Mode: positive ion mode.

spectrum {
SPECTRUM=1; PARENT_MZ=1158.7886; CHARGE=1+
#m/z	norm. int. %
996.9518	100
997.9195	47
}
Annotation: Ion formula probably C60H113NNaO18+. This ion alone may not settle the call. Elutes at 23.9 min.

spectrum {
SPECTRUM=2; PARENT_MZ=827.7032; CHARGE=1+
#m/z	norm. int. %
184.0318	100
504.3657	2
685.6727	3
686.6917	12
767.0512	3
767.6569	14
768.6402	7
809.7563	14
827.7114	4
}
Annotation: Tentatively the lipid SM 43:2;O2 (C48H95N2O6P, [M+H]+). Elutes at 23.9 min.

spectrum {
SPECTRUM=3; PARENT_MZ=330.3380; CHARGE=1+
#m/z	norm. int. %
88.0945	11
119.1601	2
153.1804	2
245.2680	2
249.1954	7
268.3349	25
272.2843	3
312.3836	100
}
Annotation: Ion formula probably C20H44NO2+. Much of the strong signal is not assigned to this ion. Elutes at 23.9 min.

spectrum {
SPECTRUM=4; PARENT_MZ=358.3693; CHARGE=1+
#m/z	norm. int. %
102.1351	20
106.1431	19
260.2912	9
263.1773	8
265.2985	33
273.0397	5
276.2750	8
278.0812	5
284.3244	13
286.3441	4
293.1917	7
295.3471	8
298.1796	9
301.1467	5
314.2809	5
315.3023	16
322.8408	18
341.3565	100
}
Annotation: Ion formula probably C22H48NO2+. This scan alone may not settle the call. Elutes at 23.9 min.

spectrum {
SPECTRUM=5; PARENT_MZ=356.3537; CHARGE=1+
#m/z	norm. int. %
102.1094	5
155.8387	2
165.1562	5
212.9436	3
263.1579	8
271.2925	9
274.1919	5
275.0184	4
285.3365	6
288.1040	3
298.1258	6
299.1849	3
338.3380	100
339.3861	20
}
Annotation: Ion formula probably C22H46NO2+. Elutes at 24.0 min.

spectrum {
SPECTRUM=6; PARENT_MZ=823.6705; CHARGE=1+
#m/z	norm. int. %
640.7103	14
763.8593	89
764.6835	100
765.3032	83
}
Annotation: The ion is C46H93N2NaO6P+. This scan alone may not settle the call. Much of the strong signal is not assigned to this ion. Elutes at 24.0 min.

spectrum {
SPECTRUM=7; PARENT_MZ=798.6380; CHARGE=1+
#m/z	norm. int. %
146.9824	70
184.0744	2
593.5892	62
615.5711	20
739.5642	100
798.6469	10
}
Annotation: Probably PC O-36:0, C44H90NO7P, as [M+Na]+. Elutes at 24.0 min.
Fragment ions: 146.9824 C2H5NaO4P+ | 593.5892 C39H77O3+ | 615.5711 C39H76NaO3+ | 739.5642 C41H81NaO7P+ loss of C3H9N | 798.6469 C44H90NNaO7P+ precursor

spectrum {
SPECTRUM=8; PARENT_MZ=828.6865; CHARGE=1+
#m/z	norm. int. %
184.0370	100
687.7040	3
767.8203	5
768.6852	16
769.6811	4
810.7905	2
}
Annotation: Likely formula C48H94NO7P ([M+H]+, ion C48H95NO7P+). This scan alone may not settle the call. Elutes at 24.1 min.
Fragment ions: 184.0370 C4H11NO5P+

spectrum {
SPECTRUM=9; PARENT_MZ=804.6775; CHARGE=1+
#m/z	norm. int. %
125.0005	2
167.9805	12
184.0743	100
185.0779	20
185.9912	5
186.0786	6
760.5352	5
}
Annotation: Probably PC O-38:1, C46H92NO7P, as [M+H]+. What was isolated is the M+2 isotope of that ion. Elutes at 24.1 min.

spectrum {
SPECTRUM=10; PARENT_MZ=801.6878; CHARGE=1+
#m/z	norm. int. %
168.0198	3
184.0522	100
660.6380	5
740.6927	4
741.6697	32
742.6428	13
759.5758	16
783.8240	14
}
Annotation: Probably SM 41:1;O2, C46H93N2O6P, as [M+H]+. This scan alone may not settle the call. Elutes at 24.1 min.

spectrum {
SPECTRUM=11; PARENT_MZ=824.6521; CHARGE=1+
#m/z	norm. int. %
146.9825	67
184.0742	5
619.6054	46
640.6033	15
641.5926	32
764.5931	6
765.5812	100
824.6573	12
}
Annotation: Ion formula probably C46H92NNaO7P+. Elutes at 24.1 min.
Fragment ions: 146.9825 C2H5NaO4P+ | 619.6054 C41H79O3+ | 640.6033 C41H79NNaO2+ | 765.5812 C43H83NaO7P+ loss of C3H9N | 824.6573 C46H92NNaO7P+ precursor

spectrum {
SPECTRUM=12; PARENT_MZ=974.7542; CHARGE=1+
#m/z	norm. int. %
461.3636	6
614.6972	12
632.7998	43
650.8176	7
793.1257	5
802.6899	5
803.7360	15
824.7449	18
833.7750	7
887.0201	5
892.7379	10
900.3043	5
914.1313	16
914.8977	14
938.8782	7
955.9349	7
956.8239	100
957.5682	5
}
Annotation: Ion formula probably C54H104NO13+. This scan alone may not settle the call. Elutes at 24.2 min.

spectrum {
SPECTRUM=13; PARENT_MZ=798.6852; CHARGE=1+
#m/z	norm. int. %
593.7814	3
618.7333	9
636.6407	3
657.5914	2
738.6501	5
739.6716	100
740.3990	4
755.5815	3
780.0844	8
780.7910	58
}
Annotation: Tentatively the lipid HexCer 41:0;O3 (C47H93NO9, [M+H-H2O]+). Elutes at 24.2 min.

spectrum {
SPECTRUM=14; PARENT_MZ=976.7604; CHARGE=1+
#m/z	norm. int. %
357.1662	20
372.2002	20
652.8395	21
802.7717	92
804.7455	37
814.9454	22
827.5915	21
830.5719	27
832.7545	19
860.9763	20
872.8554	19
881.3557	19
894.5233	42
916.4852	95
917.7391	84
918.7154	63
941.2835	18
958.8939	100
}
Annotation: Ion formula probably C54H104NO13+. What was isolated is the M+2 isotope of that ion. Elutes at 24.2 min.

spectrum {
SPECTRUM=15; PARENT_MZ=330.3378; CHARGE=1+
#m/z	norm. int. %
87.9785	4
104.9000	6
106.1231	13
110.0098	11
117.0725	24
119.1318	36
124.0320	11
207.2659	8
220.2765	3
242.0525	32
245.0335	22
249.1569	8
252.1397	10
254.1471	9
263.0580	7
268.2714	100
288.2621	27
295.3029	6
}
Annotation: Ion formula probably C20H44NO2+. Much of the strong signal is not assigned to this ion. Elutes at 24.3 min.

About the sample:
Organism: Homo sapiens
Mass spectrometer: LTQ Orbitrap Velos
Preparation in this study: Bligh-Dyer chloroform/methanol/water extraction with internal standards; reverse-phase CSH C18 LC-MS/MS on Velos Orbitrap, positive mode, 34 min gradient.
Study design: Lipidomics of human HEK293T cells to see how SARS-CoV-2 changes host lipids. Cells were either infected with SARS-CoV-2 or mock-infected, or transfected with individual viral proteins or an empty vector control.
Material: cells
Treatment: GFP plasmid
Time: 48 h
Strain: HEK293T
Title: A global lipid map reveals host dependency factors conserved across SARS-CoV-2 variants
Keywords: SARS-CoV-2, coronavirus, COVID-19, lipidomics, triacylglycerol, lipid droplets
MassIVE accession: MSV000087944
